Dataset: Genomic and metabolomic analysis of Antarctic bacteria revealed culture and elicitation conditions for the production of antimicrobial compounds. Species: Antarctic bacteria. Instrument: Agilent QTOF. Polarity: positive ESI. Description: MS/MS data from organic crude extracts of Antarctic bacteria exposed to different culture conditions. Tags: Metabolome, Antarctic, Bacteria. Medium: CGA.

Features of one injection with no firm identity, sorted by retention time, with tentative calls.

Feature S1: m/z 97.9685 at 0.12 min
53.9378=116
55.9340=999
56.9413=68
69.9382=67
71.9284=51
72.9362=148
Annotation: Likely inorganic or metal-containing ion.

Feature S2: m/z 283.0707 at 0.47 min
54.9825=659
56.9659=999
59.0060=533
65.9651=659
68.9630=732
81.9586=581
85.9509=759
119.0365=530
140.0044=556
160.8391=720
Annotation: Unassigned.

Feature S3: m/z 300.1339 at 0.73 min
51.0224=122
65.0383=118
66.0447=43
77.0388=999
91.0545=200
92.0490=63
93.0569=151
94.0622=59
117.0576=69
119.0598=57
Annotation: Likely formula C16H17N3O3 ([M+H]+, ion C16H18N3O3+).
Fragment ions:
51.0224 C4H3+
65.0383 C5H5+
77.0388 C6H5+
91.0545 C7H7+
92.0490 C6H6N+
119.0598 C7H7N2+

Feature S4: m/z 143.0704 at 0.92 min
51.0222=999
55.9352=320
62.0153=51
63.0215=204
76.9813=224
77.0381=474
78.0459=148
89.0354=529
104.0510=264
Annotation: Best ion formula, uncertain: C7H11O3+.
Fragment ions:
51.0222 C4H3+
63.0215 C5H3+
77.0381 C6H5+
Candidates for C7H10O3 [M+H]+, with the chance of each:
12% 2-methoxy-3,4-dihydro-2H-pyran-6-carbaldehyde, COC1CCC=C(C=O)O1
88% none of these

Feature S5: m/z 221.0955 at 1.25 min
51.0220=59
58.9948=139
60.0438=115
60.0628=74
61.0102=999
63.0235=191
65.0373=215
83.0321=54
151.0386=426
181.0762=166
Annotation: Fragments with one fitting formula: 63.0235 C5H3+, 60.0438 C2H6NO+.

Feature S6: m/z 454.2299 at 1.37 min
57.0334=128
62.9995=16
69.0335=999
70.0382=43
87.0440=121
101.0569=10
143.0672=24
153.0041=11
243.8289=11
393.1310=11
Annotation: Fragments with one fitting formula: 87.0440 C4H7O2+, 57.0334 C3H5O+. Ranked ion formulas (unconfirmed): C25H32N3O5+, score 0.10.

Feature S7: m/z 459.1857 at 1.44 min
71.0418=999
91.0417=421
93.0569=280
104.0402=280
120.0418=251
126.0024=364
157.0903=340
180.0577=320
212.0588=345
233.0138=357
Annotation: No annotation.

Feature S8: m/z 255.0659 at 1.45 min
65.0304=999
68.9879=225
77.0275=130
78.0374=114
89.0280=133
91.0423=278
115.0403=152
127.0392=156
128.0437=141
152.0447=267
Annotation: Best ion formula, uncertain: C15H11O4+. A better scan would help confirm this. Much of the strong signal is not assigned to this ion.
